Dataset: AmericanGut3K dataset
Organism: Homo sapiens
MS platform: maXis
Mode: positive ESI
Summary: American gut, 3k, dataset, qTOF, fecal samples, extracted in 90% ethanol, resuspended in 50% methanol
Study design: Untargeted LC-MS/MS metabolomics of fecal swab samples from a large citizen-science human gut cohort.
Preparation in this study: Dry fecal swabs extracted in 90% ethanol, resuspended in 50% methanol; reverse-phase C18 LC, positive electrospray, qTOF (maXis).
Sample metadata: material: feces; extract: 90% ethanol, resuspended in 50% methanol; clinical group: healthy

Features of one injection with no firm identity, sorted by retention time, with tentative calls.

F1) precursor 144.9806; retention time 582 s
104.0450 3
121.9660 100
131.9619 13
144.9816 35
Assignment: Likely inorganic or metal-containing ion. (p = 0.80)

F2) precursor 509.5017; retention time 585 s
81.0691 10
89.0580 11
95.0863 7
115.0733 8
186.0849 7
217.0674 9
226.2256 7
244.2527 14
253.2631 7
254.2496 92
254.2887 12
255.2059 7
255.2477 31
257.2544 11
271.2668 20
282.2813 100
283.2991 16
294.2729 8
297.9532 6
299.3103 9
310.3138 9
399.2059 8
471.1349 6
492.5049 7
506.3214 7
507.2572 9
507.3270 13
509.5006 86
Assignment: Best ion formula, uncertain: C32H65N2O2+. This scan alone may not settle the call.

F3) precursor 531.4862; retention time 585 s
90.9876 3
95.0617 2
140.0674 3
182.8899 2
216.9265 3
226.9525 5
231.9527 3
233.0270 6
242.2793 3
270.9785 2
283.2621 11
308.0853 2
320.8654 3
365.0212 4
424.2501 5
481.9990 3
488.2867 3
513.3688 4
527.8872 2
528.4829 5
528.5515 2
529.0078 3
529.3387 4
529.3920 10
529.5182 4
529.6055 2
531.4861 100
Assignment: Best ion formula, uncertain: C32H64N2NaO2+. Another ion of the same compound would help confirm this.

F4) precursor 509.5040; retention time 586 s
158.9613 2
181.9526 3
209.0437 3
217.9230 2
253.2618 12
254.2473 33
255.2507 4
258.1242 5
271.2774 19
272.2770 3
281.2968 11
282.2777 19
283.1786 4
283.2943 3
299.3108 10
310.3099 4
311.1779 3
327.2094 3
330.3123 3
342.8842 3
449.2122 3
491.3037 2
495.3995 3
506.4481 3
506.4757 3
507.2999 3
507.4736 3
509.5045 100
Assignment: Best ion formula, uncertain: C32H65N2O2+. This scan alone may not settle the call. (p = 0.78).
Ranked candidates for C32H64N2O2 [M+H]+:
  N-[2-(tetradecanoylamino)ethyl]hexadecanamide, CCCCCCCCCCCCCCCC(=O)NCCNC(=O)CCCCCCCCCCCCC 11%
  N-[4-(tetradecanoylamino)butyl]tetradecanamide, CCCCCCCCCCCCCC(=O)NCCCCNC(=O)CCCCCCCCCCCCC 3%
  something else 86%
Peak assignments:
  509.5045 = C32H65N2O2+ precursor
  310.3099 = C20H40NO+
  282.2777 = C18H36NO+
  254.2473 = C16H32NO+
  253.2618 = C16H33N2+

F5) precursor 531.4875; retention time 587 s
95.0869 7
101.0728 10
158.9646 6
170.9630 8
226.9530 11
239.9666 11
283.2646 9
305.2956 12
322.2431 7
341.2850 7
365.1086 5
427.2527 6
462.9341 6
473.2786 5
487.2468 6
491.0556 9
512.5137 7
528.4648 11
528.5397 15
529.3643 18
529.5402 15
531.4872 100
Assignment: Best ion formula, uncertain: C32H64N2NaO2+. Another ion of the same compound would help confirm this.

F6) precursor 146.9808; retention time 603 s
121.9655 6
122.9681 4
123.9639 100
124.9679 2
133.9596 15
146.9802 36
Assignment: Likely inorganic or metal-containing ion. (p = 0.80)

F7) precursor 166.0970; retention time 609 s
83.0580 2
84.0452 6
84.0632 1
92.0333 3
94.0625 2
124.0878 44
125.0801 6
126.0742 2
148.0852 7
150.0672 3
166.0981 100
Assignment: Composition C8H12N3O+; not identified further. This scan alone may not settle the call.

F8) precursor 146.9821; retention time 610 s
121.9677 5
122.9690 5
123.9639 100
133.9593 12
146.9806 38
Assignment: Likely inorganic or metal-containing ion. (p = 0.80)

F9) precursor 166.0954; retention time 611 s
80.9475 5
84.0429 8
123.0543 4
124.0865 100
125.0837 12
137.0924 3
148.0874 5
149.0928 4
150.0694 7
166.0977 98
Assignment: Likely formula C8H11N3O ([M+H]+, ion C8H12N3O+). (p = 0.86).
Ranked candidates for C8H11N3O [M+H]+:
  CC(=O)Nc1ccc(C)c(N)n1 (in silico) 8%
  CC(=O)Nc1cc(C)cc(N)n1 (in silico) 4%
  CC(=O)Nc1nc(N)ccc1C (in silico) 3%
  something else 85%
Peak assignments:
  166.0977 = C8H12N3O+ precursor
  148.0874 = C8H10N3+ (loss of H2O)
  124.0865 = C6H10N3+ (loss of C2H2O)

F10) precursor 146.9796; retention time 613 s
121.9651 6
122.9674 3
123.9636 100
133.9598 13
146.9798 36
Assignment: Likely inorganic or metal-containing ion. (p = 0.80)

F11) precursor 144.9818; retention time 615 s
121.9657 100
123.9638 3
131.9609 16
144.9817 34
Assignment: Likely inorganic or metal-containing ion. (p = 0.80)

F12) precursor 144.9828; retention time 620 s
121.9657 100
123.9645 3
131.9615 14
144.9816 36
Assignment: Likely inorganic or metal-containing ion. (p = 0.80)

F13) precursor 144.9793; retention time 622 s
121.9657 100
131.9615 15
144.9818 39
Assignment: Likely inorganic or metal-containing ion. This scan alone may not settle the call. (p = 0.51)

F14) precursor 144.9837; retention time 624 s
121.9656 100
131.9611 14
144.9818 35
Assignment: Best ion formula, uncertain: C5H2N2NaS+. This scan alone may not settle the call. Much of the strong signal is not assigned to this ion.

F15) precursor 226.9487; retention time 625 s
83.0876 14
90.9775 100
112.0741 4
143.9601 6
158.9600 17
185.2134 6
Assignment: Likely inorganic or metal-containing ion. This scan alone may not settle the call. (p = 0.76)

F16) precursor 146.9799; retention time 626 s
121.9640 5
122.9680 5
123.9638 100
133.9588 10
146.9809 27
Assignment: Best ion formula, uncertain: C5H2N2NaS+. What was isolated is the M+2 isotope of that ion.

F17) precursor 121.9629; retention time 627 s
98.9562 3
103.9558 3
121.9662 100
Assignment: Likely inorganic or metal-containing ion. This scan alone may not settle the call. (p = 0.50)

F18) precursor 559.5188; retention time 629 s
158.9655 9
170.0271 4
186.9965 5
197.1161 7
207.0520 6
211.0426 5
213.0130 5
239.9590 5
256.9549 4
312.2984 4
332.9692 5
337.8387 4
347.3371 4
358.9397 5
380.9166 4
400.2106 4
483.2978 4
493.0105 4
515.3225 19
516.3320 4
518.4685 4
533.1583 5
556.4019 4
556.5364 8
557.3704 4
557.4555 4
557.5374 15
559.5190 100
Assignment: Best ion formula, uncertain: C34H68N2NaO2+. Another ion of the same compound would help confirm this.

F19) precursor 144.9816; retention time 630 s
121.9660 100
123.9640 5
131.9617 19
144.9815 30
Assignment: Likely inorganic or metal-containing ion. (p = 0.80)

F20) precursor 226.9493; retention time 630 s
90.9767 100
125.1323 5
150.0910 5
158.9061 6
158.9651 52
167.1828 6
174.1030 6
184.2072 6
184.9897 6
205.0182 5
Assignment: Likely inorganic or metal-containing ion. This scan alone may not settle the call. (p = 0.69)
